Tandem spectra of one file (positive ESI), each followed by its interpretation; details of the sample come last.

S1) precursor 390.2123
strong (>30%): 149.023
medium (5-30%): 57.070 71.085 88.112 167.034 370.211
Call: Low-mass fragments fit 88.112 C5H14N+, 71.085 C5H11+, 57.070 C4H9+. The spectrum may be mixed. It comes off at 1061 s. Collision energy 30.

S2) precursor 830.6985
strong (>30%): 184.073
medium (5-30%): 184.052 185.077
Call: Ion C48H97NO7P+, likely [M+H]+ of C48H96NO7P; structure open. The spectrum may be mixed. It comes off at 1065 s. Collision energy 30.

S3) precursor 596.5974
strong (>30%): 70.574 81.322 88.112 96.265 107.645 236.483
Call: Composition C38H78NO3+; not identified further. A better scan would help confirm this. Some main peaks are unassigned, so the spectrum may be mixed. The spectrum may be mixed. It comes off at 1065 s. Collision energy 30.

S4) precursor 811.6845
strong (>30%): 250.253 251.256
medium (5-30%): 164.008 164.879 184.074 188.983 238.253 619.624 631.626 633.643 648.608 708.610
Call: Likely the lipid HexCer 42:2;O2 (C48H91NO8, [M+H]+). What was isolated is the M+1 isotope of that ion. The spectrum may be mixed. It comes off at 1066 s. Collision energy 30.

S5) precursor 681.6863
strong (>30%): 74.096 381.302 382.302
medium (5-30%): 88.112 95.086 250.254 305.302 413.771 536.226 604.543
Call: Low-mass fragments fit 88.112 C5H14N+, 74.096 C4H12N+. The spectrum may be mixed. It comes off at 1068 s. Collision energy 30.

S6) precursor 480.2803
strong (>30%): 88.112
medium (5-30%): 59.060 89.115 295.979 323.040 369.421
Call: Low-mass fragments fit 88.112 C5H14N+, 59.060 C2H7N2+. The spectrum may be mixed. It comes off at 1072 s. Collision energy 30.

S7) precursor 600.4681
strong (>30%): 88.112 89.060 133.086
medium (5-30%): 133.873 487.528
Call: Tentative composition C30H66NO10+. The spectrum may be mixed. It comes off at 1077 s. Collision energy 30.

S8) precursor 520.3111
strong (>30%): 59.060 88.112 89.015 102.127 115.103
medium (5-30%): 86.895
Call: Low-mass fragments fit 102.127 C6H16N+, 88.112 C5H14N+, 59.060 C2H7N2+. The spectrum may be mixed. It comes off at 1078 s. Collision energy 30.

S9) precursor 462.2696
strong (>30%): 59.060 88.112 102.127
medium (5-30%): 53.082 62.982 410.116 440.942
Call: Low-mass fragments fit 102.127 C6H16N+, 88.112 C5H14N+, 59.060 C2H7N2+. The spectrum may be mixed. It comes off at 1079 s. Collision energy 30.

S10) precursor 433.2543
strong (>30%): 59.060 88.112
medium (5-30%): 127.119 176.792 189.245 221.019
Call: Formula candidates: C20H37N2O8+, score 0.58. Under C20H37N2O8+: main product ions: 88.112 C5H14N+, 59.060 C2H7N2+. The spectrum may be mixed. It comes off at 1081 s. Collision energy 30.

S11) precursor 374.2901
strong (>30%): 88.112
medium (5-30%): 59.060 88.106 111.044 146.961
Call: Low-mass fragments fit 111.044 C6H7O2+, 88.112 C5H14N+. Formula candidates: C20H40NO5+, score 0.61. The first would be C20H39NO5 as [M+H]+. The spectrum may be mixed. It comes off at 1082 s. Collision energy 30.

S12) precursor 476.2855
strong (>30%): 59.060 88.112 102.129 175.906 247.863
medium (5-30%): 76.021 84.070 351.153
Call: Low-mass fragments fit 88.112 C5H14N+, 59.060 C2H7N2+. The spectrum may be mixed. It comes off at 1084 s. Collision energy 30.

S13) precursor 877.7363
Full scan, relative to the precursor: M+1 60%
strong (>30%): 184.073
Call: Composition C49H102N2O8P+; not identified further. It comes off at 1086 s. Collision energy 30.

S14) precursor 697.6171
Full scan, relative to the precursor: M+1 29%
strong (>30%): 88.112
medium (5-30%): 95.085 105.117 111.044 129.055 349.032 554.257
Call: Low-mass fragments fit 129.055 C6H9O3+, 111.044 C6H7O2+, 88.112 C5H14N+. It comes off at 1092 s. Collision energy 30.

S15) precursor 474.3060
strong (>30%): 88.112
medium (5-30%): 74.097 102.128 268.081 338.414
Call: Low-mass fragments fit 102.128 C6H16N+, 88.112 C5H14N+, 74.097 C4H12N+. The spectrum may be mixed. It comes off at 1095 s. Collision energy 30.

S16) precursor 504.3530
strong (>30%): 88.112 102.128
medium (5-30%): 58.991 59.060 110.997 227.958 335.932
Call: Low-mass fragments fit 102.128 C6H16N+, 88.112 C5H14N+, 59.060 C2H7N2+. The spectrum may be mixed. It comes off at 1096 s. Collision energy 30.

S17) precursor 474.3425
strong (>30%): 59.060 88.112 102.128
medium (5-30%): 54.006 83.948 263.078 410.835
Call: Low-mass fragments fit 102.128 C6H16N+, 88.112 C5H14N+, 59.060 C2H7N2+. The spectrum may be mixed. It comes off at 1096 s. Collision energy 30.

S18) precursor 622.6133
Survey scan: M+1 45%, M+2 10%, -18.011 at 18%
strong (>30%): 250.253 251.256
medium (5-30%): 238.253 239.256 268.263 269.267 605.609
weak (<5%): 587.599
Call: Assigned ions: 268.263 C17H34NO+, 250.253 C17H32N+, 238.253 C16H32N+. Ion C40H80NO3+, likely [M+H]+ of C40H79NO3; structure open. It comes off at 1097 s. Collision energy 30.

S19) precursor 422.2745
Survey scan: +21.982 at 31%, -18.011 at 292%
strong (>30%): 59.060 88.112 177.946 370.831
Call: Tentative composition C20H40NO8+. This ion alone may not settle the call. Some main peaks are unassigned, so the spectrum may be mixed. It comes off at 1097 s. Collision energy 30.

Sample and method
MS platform: Thermo Orbitrap ID-X Tribrid
Method: positive mode lipidomics, C18
Run type: pooled QC
Sample: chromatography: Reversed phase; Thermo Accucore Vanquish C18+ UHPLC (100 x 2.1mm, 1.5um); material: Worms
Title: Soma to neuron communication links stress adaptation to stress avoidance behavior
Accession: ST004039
